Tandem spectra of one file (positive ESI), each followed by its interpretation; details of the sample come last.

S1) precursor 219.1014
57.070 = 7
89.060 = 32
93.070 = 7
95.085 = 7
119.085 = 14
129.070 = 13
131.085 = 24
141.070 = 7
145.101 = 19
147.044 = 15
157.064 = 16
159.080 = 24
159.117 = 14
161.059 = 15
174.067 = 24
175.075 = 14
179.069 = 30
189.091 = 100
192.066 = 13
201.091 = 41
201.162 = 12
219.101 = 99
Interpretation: Composition C13H15O3+; not identified further. A better scan would help confirm this. Eluted at 9.5 min.
Peaks:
m/z 57.070 C4H9+
m/z 93.070 C7H9+
m/z 95.085 C7H11+
m/z 119.085 C9H11+
m/z 129.070 C10H9+
m/z 131.085 C10H11+
m/z 141.070 C11H9+
m/z 145.101 C11H13+
m/z 147.044 C9H7O2+
m/z 157.064 C11H9O+
m/z 159.080 C11H11O+
m/z 161.059 C10H9O2+
m/z 174.067 C11H10O2+•
m/z 175.075 C11H11O2+
m/z 179.069 C10H11O3+
m/z 189.091 C12H13O2+
m/z 201.091 C13H13O2+
m/z 219.101 C13H15O3+ precursor

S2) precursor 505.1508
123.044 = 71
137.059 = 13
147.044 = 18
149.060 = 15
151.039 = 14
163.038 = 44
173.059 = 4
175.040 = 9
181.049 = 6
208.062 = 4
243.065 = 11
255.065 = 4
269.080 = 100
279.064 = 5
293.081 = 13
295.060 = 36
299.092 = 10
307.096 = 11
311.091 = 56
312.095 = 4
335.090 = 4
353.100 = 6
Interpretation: Likely formula C28H24O9 ([M+H]+, ion C28H25O9+). Eluted at 9.6 min.
Peaks:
m/z 123.044 C7H7O2+
m/z 137.059 C8H9O2+
m/z 147.044 C9H7O2+
m/z 149.060 C9H9O2+
m/z 151.039 C8H7O3+
m/z 163.038 C9H7O3+
m/z 173.059 C11H9O2+
m/z 175.040 C10H7O3+
m/z 181.049 C9H9O4+
m/z 243.065 C14H11O4+
m/z 255.065 C15H11O4+
m/z 269.080 C16H13O4+
m/z 279.064 C17H11O4+
m/z 293.081 C18H13O4+
m/z 295.060 C17H11O5+
m/z 299.092 C17H15O5+
m/z 307.096 C19H15O4+
m/z 311.091 C18H15O5+
m/z 335.090 C20H15O5+

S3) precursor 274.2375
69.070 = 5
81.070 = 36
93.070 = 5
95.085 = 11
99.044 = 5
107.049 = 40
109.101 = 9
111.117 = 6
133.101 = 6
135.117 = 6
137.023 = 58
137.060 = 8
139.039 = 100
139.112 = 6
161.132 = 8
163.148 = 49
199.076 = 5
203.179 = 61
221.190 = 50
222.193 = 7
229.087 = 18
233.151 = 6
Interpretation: Likely formula C15H28O3 ([M+NH4]+, ion C15H32NO3+). Eluted at 9.6 min.
Peaks:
m/z 69.070 C5H9+
m/z 81.070 C6H9+
m/z 93.070 C7H9+
m/z 95.085 C7H11+
m/z 99.044 C5H7O2+
m/z 107.049 C7H7O+
m/z 109.101 C8H13+
m/z 111.117 C8H15+
m/z 133.101 C10H13+
m/z 135.117 C10H15+
m/z 139.112 C9H15O+
m/z 161.132 C12H17+
m/z 163.148 C12H19+
m/z 203.179 C15H23+
m/z 221.190 C15H25O+

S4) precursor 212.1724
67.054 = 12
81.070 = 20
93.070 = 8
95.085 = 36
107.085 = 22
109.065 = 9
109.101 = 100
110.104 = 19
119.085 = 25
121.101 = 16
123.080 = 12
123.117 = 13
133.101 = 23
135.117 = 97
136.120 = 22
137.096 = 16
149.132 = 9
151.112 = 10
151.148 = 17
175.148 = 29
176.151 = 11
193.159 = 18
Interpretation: Likely formula C13H22O2 ([M+H]+, ion C13H23O2+). The selected precursor is its M+1 isotope peak. Eluted at 9.6 min.

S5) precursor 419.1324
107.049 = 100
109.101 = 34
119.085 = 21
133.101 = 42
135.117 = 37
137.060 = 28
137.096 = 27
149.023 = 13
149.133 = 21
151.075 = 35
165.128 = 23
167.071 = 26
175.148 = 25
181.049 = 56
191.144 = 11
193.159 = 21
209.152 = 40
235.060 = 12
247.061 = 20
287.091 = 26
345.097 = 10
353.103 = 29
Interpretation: Best ion formula, uncertain: C21H23O9+. Eluted at 9.7 min.
Peaks:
m/z 107.049 C7H7O+
m/z 109.101 C8H13+
m/z 119.085 C9H11+
m/z 133.101 C10H13+
m/z 135.117 C10H15+
m/z 137.060 C8H9O2+
m/z 137.096 C9H13O+
m/z 149.023 C8H5O3+
m/z 149.133 C11H17+
m/z 151.075 C9H11O2+
m/z 165.128 C11H17O+
m/z 167.071 C9H11O3+
m/z 175.148 C13H19+
m/z 181.049 C9H9O4+
m/z 191.144 C13H19O+
m/z 235.060 C12H11O5+
m/z 247.061 C13H11O5+
m/z 287.091 C16H15O5+
m/z 345.097 C18H17O7+
m/z 353.103 C20H17O6+

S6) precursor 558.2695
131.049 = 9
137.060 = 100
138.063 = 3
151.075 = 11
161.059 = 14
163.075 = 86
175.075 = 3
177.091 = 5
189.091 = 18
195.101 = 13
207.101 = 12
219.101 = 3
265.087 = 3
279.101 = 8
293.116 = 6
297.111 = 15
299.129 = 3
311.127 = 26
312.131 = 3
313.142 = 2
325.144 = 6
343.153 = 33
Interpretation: [M+NH4]+ of C30H36O9; a weak lead is COc1cc(CC(CO)Oc2ccc(C3Oc4c(OC)cc(CCCO)cc4C3CO)cc2OC)ccc1O or something close to it. Eluted at 9.7 min.
Peaks:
m/z 131.049 C9H7O+
m/z 137.060 C8H9O2+
m/z 151.075 C9H11O2+
m/z 161.059 C10H9O2+
m/z 163.075 C10H11O2+
m/z 177.091 C11H13O2+
m/z 189.091 C12H13O2+
m/z 195.101 C11H15O3+
m/z 207.101 C12H15O3+
m/z 279.101 C18H15O3+
m/z 293.116 C19H17O3+
m/z 297.111 C18H17O4+
m/z 311.127 C19H19O4+
m/z 325.144 C20H21O4+
m/z 343.153 C20H23O5+
Candidates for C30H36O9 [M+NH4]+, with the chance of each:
COc1cc(CC(CO)Oc2ccc(C3Oc4c(OC)cc(CCCO)cc4C3CO)cc2OC)ccc1O: 0.35
COc1cc(CC(CO)C(CO)Cc2cc(OC)c3c(c2)C(CO)C(c2ccc(O)c(OC)c2)O3)ccc1O: 0.05
something else: 0.60

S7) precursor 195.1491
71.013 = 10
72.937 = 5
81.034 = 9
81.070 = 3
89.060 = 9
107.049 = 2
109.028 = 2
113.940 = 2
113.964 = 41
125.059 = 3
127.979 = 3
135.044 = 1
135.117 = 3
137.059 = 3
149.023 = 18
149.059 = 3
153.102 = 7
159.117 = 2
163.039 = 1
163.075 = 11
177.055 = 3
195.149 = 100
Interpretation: Best ion formula, uncertain: C11H19N2O+. The call may need more than this one scan. Eluted at 9.7 min.

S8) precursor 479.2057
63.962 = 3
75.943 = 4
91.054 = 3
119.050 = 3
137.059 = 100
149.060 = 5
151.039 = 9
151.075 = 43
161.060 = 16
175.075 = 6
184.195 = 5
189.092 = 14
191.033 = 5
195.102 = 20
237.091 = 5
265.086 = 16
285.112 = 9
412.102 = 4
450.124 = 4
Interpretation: Best ion formula, uncertain: C28H31O7+. Eluted at 9.8 min.
Peaks:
m/z 137.059 C8H9O2+
m/z 149.060 C9H9O2+
m/z 151.039 C8H7O3+
m/z 151.075 C9H11O2+
m/z 161.060 C10H9O2+
m/z 175.075 C11H11O2+
m/z 189.092 C12H13O2+
m/z 191.033 C10H7O4+
m/z 195.102 C11H15O3+
m/z 237.091 C16H13O2+
m/z 265.086 C17H13O3+
m/z 285.112 C17H17O4+

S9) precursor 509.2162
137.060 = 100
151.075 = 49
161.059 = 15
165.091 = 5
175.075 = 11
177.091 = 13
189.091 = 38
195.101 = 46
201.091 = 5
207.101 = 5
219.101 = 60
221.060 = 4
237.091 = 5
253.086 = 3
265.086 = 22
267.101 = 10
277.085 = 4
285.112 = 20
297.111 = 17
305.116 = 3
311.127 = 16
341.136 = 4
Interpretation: Likely formula C29H32O8 ([M+H]+, ion C29H33O8+). Eluted at 9.8 min.
Peaks:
m/z 137.060 C8H9O2+
m/z 151.075 C9H11O2+
m/z 161.059 C10H9O2+
m/z 165.091 C10H13O2+
m/z 175.075 C11H11O2+
m/z 177.091 C11H13O2+
m/z 189.091 C12H13O2+
m/z 195.101 C11H15O3+
m/z 201.091 C13H13O2+
m/z 207.101 C12H15O3+
m/z 219.101 C13H15O3+
m/z 221.060 C15H9O2+
m/z 237.091 C16H13O2+
m/z 265.086 C17H13O3+
m/z 267.101 C17H15O3+
m/z 277.085 C18H13O3+
m/z 285.112 C17H17O4+
m/z 297.111 C18H17O4+
m/z 311.127 C19H19O4+

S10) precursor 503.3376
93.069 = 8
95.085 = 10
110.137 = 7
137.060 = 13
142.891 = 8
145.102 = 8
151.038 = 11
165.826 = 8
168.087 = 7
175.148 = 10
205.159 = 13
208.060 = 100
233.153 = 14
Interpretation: Fragments with one fitting formula: 145.102 C11H13+, 95.085 C7H11+. No formula scored well. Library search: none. Eluted at 9.9 min.

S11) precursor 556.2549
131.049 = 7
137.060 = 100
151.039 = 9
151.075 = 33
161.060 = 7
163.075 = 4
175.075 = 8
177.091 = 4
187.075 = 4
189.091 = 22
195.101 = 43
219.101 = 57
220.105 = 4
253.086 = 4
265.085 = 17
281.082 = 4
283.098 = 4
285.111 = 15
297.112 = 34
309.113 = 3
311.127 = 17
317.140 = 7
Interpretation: [M+NH4]+ of C30H34O9; a weak lead is COc1cc(C2Oc3c(OC)cc(C4Oc5c(OC)cc(CCCO)cc5C4CO)cc3C2CO)ccc1O or something close to it. Eluted at 9.9 min.
Peaks:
m/z 131.049 C9H7O+
m/z 137.060 C8H9O2+
m/z 151.039 C8H7O3+
m/z 151.075 C9H11O2+
m/z 161.060 C10H9O2+
m/z 175.075 C11H11O2+
m/z 189.091 C12H13O2+
m/z 195.101 C11H15O3+
m/z 219.101 C13H15O3+
m/z 265.085 C17H13O3+
m/z 281.082 C17H13O4+
m/z 285.111 C17H17O4+
m/z 297.112 C18H17O4+
m/z 311.127 C19H19O4+
Candidates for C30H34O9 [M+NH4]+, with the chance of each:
COc1cc(C2Oc3c(OC)cc(C4Oc5c(OC)cc(CCCO)cc5C4CO)cc3C2CO)ccc1O: 0.29
something else: 0.71

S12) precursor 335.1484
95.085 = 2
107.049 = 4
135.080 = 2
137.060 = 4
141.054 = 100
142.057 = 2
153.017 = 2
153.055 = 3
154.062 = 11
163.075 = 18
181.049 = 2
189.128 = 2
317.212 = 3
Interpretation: Best ion formula, uncertain: C18H23O6+. Eluted at 9.9 min.
Peaks:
m/z 141.054 C7H9O3+
m/z 154.062 C8H10O3+•
m/z 163.075 C10H11O2+

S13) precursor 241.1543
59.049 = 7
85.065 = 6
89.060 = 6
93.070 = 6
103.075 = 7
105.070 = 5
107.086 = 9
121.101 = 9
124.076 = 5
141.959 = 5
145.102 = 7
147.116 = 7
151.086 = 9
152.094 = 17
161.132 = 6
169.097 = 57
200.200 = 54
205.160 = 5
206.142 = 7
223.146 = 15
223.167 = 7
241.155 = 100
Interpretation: Best ion formula, uncertain: C12H21N2O3+. Eluted at 9.9 min.
Peaks:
m/z 59.049 C3H7O+
m/z 85.065 C5H9O+
m/z 93.070 C7H9+
m/z 103.075 C5H11O2+
m/z 105.070 C8H9+
m/z 107.086 C8H11+
m/z 121.101 C9H13+
m/z 124.076 C7H10NO+
m/z 145.102 C11H13+
m/z 147.116 C11H15+
m/z 151.086 C8H11N2O+
m/z 152.094 C8H12N2O+•
m/z 169.097 C8H13N2O2+
m/z 206.142 C12H18N2O+•
m/z 241.155 C12H21N2O3+ precursor

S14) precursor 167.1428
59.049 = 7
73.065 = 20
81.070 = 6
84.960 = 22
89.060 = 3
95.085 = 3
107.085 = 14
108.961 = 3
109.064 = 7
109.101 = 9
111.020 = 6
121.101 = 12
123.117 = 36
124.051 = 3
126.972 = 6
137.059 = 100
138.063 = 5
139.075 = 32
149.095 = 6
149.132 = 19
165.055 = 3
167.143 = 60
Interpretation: Likely formula C11H18O ([M+H]+, ion C11H19O+). Eluted at 10.0 min.

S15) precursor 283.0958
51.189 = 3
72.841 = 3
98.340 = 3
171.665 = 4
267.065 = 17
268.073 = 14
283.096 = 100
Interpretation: Composition C17H15O4+; not identified further. A better scan would help confirm this. Eluted at 10.0 min.
Peaks:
m/z 267.065 C16H11O4+
m/z 268.073 C16H12O4+•
m/z 283.096 C17H15O4+ precursor

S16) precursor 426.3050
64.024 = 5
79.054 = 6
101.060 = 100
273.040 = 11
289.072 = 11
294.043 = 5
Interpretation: Fragments with one fitting formula: 101.060 C5H9O2+, 79.054 C6H7+. Formula candidates: C20H44NO8+ (53% of fragment height). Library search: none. Eluted at 10.0 min.

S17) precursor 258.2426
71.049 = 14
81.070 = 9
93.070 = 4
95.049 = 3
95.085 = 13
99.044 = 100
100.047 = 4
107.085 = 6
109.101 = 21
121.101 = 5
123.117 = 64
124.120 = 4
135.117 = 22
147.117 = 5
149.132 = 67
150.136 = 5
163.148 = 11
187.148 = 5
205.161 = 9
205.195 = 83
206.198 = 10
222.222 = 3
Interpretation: [M+NH4]+ of C15H28O2; best candidate, uncertain: CC(C)(O)C1CCC2(C)CCCC(C)(O)C2C1. Eluted at 10.1 min.
Peaks:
m/z 71.049 C4H7O+
m/z 81.070 C6H9+
m/z 93.070 C7H9+
m/z 95.085 C7H11+
m/z 99.044 C5H7O2+
m/z 107.085 C8H11+
m/z 109.101 C8H13+
m/z 121.101 C9H13+
m/z 123.117 C9H15+
m/z 135.117 C10H15+
m/z 163.148 C12H19+
m/z 205.195 C15H25+
Candidates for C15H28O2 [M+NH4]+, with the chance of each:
CC(C)(O)C1CCC2(C)CCCC(C)(O)C2C1: 0.64
Auberganol, CC1C(O)CCC2(C)CCC(C(C)(C)O)CC12: 0.05
Cyclonerodiol, CC(C)=CCCC(C)(O)C1CCC(C)(O)C1C: 0.04
something else: 0.27

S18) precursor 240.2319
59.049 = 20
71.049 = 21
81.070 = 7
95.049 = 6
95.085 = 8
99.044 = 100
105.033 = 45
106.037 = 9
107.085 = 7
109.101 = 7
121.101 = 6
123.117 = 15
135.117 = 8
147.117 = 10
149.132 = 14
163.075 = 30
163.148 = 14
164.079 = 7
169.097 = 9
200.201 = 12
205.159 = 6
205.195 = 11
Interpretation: Likely formula C15H26O ([M+NH4]+, ion C15H30NO+). Much of the strong signal is not assigned to this ion. Eluted at 10.1 min.

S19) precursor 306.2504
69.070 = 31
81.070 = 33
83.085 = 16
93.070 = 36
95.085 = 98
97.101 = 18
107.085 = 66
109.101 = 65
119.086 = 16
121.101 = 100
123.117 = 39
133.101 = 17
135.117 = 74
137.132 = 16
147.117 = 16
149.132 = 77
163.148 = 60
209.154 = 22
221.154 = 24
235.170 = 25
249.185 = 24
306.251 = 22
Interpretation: Fragments with one fitting formula: 137.132 C10H17+, 123.117 C9H15+, 109.101 C8H13+, 97.101 C7H13+, 95.085 C7H11+, 93.070 C7H9+, 83.085 C6H11+, 81.070 C6H9+, 69.070 C5H9+. No formula scored well. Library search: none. Eluted at 10.1 min.

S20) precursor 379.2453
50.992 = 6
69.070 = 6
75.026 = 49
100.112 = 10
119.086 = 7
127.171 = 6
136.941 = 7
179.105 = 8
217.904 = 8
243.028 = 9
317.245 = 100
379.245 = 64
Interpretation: Best ion formula, uncertain: C20H36NaO5+. Eluted at 10.1 min.
Peaks:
m/z 69.070 C5H9+
m/z 119.086 C9H11+
m/z 179.105 C9H16NaO2+
m/z 317.245 C19H34NaO2+
m/z 379.245 C20H36NaO5+ precursor

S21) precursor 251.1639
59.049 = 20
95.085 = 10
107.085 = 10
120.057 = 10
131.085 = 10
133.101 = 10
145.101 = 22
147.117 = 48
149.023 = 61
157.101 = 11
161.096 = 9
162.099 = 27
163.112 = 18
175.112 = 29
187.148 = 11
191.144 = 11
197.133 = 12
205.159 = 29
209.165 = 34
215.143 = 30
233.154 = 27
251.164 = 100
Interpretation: Likely formula C15H22O3 ([M+H]+, ion C15H23O3+). Eluted at 10.1 min.
Peaks:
m/z 59.049 C3H7O+
m/z 95.085 C7H11+
m/z 107.085 C8H11+
m/z 120.057 C8H8O+•
m/z 131.085 C10H11+
m/z 133.101 C10H13+
m/z 145.101 C11H13+
m/z 147.117 C11H15+
m/z 157.101 C12H13+
m/z 161.096 C11H13O+
m/z 163.112 C11H15O+
m/z 175.112 C12H15O+
m/z 187.148 C14H19+
m/z 191.144 C13H19O+
m/z 197.133 C15H17+
m/z 205.159 C14H21O+
m/z 215.143 C15H19O+
m/z 233.154 C15H21O2+
m/z 251.164 C15H23O3+ precursor

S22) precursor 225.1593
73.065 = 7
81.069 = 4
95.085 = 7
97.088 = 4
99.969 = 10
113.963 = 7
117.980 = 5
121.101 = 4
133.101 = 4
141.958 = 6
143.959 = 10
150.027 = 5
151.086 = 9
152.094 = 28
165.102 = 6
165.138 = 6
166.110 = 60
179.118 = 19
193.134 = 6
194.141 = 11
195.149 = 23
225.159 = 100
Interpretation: Likely formula C12H20N2O2 ([M+H]+, ion C12H21N2O2+). Eluted at 10.2 min.
Peaks:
m/z 73.065 C4H9O+
m/z 81.069 C6H9+
m/z 95.085 C7H11+
m/z 121.101 C9H13+
m/z 133.101 C10H13+
m/z 151.086 C8H11N2O+
m/z 152.094 C8H12N2O+•
m/z 165.102 C9H13N2O+
m/z 165.138 C10H17N2+
m/z 166.110 C9H14N2O+•
m/z 179.118 C10H15N2O+
m/z 193.134 C11H17N2O+
m/z 194.141 C11H18N2O+•
m/z 195.149 C11H19N2O+
m/z 225.159 C12H21N2O2+ precursor
Candidates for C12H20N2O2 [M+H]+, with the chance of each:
Aspergillic acid, CCC(C)c1cnc(CC(C)C)c(=O)n1O: 0.14
something else: 0.86

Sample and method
The study covers: Aspergillaceae sp., Meruliaceae sp.
Mass spectrometer: Q Exactive Plus
Sample metadata: material: unwetted wood shavings; extract: 50/50 methanol/water
Study: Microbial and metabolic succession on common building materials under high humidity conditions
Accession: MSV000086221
